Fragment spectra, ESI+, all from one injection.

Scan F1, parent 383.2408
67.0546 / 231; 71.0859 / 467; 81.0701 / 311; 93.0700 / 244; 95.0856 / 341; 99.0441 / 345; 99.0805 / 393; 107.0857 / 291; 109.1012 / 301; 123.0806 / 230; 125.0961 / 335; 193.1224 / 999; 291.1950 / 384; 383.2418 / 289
Best ion formula, uncertain: C21H35O6+. A better scan would help confirm this. Retention 221 s.
Peaks: 383.2418 C21H35O6+ (precursor) | 291.1950 C18H27O3+ | 193.1224 C12H17O2+ | 109.1012 C8H13+ | 107.0857 C8H11+ | 99.0805 C6H11O+ | 99.0441 C5H7O2+ | 95.0856 C7H11+ | 93.0700 C7H9+ | 81.0701 C6H9+ | 71.0859 C5H11+ | 67.0546 C5H7+

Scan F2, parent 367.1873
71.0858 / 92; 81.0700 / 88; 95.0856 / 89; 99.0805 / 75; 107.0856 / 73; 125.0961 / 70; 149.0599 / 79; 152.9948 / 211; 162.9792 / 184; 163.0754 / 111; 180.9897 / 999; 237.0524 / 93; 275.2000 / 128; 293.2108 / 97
C16H32O7P+; most likely C16H31O7P as [M+H]+. No structure assigned. Retention 221 s.
Peaks: 237.0524 C8H14O6P+ | 180.9897 C4H6O6P+ | 163.0754 C10H11O2+ | 162.9792 C4H4O5P+ | 152.9948 C3H6O5P+ | 149.0599 C9H9O2+ | 107.0856 C8H11+ | 99.0805 C6H11O+ | 95.0856 C7H11+ | 81.0700 C6H9+ | 71.0858 C5H11+

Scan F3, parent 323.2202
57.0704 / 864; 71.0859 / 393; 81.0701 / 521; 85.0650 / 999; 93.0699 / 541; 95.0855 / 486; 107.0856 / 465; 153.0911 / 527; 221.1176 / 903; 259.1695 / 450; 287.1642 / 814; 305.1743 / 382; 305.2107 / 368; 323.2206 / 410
Best ion formula, uncertain: C19H31O4+. Retention 221 s.
Peaks: 323.2206 C19H31O4+ (precursor) | 305.2107 C19H29O3+ | 259.1695 C17H23O2+ | 221.1176 C13H17O3+ | 153.0911 C9H13O2+ | 107.0856 C8H11+ | 95.0855 C7H11+ | 93.0699 C7H9+ | 85.0650 C5H9O+ | 81.0701 C6H9+ | 71.0859 C5H11+ | 57.0704 C4H9+

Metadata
Sample origin: Homo sapiens
Instrument: Q Exactive
Material: arm skin swab
Time: day 4
Extract: ethanol-water (9:1)
Method: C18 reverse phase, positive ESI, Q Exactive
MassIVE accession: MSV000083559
